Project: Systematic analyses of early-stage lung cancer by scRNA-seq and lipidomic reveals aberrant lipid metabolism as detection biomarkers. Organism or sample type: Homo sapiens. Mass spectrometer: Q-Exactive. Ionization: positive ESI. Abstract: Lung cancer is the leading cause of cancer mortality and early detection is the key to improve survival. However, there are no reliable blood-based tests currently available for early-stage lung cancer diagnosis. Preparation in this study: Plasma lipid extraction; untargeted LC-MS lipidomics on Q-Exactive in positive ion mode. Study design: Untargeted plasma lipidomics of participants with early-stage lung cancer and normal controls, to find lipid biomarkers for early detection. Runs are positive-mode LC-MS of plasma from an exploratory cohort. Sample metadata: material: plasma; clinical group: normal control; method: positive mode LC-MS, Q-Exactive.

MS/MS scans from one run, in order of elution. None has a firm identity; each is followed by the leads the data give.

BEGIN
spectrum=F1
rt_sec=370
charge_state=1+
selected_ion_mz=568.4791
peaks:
57.071 ... 1638 "C4H9+"
59.061 ... 6816
71.086 ... 2490 "C5H11+"
73.029 ... 2651 "C3H5O2+"
85.102 ... 1747 "C6H13+"
88.113 ... 1865
89.061 ... 9999
91.932 ... 3571
133.087 ... 4877
177.112 ... 980
313.311 ... 492
327.204 ... 534 "C14H31O8+"
357.339 ... 510
551.453 ... 4492 "C30H63O8+ (NH3 lost)"
END
[M+NH4]+ of C30H62O8; a weak lead is CCCCCCCCCCCCCCCCOCCOCCOCCOCCOCCOCCOCCO or something close to it.
Possible structures for C30H62O8 [M+NH4]+ (probability): CCCCCCCCCCCCCCCCOCCOCCOCCOCCOCCOCCOCCO: 60%; other: 40%

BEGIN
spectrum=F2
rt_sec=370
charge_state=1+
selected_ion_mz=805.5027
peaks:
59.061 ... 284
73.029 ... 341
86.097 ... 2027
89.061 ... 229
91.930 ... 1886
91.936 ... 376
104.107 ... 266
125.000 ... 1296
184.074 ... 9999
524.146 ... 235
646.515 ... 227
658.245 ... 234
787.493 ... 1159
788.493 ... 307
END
Neutral losses: H2O to 787.493. Fragments with one fitting formula: 86.097 C5H12N+.

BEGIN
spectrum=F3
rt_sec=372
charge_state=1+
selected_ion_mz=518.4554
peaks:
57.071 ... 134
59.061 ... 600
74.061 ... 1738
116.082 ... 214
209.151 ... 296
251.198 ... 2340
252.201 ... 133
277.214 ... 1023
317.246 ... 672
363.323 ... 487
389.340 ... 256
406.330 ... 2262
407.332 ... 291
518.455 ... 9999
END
Fragments with one fitting formula: 74.061 C3H8NO+, 59.061 C2H7N2+, 57.071 C4H9+.

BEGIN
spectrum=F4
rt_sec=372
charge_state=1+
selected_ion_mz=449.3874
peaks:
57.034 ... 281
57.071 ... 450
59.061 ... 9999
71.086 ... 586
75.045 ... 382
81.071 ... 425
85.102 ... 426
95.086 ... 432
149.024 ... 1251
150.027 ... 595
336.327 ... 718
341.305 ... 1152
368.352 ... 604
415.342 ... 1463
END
Fragments with one fitting formula: 71.086 C5H11+, 59.061 C2H7N2+.

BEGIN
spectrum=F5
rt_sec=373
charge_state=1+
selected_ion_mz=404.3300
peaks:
67.055 ... 2780 "C5H7+"
69.071 ... 5546 "C5H9+"
81.071 ... 4843 "C6H9+"
83.086 ... 4809 "C6H11+"
95.086 ... 5351 "C7H11+"
97.102 ... 3740 "C7H13+"
109.102 ... 3552 "C8H13+"
121.102 ... 1570 "C9H13+"
123.117 ... 1637 "C9H15+"
301.290 ... 1855
319.300 ... 4851
336.327 ... 9999 "C22H42NO+ (CH5ClO lost)"
337.330 ... 2021
368.353 ... 8725 "C23H46NO2+ (HCl lost)"
END
Tentative composition C23H47ClNO2+.

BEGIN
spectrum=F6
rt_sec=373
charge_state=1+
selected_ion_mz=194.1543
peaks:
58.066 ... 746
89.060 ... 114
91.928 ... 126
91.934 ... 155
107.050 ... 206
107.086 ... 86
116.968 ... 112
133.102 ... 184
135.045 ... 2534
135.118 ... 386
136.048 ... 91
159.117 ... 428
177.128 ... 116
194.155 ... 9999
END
Likely formula C12H19NO ([M+H]+, ion C12H20NO+).

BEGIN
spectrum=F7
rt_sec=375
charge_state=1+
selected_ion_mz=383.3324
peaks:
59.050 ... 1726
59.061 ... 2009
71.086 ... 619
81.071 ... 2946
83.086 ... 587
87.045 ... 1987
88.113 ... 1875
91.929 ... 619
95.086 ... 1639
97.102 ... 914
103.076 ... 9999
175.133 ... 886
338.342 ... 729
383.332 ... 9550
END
Tentative composition C27H43O+. The call may need more than this one scan. Some main peaks are unassigned, so the spectrum may be mixed.

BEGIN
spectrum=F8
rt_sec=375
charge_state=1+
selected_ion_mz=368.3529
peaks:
57.071 ... 647 "C4H9+"
59.061 ... 971
69.071 ... 2793 "C5H9+"
71.086 ... 417 "C5H11+"
81.071 ... 1471 "C6H9+"
83.086 ... 2065 "C6H11+"
88.113 ... 418 "C5H14N+"
91.929 ... 542
95.086 ... 1420 "C7H11+"
97.102 ... 1588 "C7H13+"
109.102 ... 887 "C8H13+"
336.327 ... 3645 "C22H42NO+ (CH4O lost)"
337.330 ... 951
368.353 ... 9999 "C23H46NO2+ (precursor)"
END
Likely formula C23H45NO2 ([M+H]+, ion C23H46NO2+). A better scan would help confirm this.
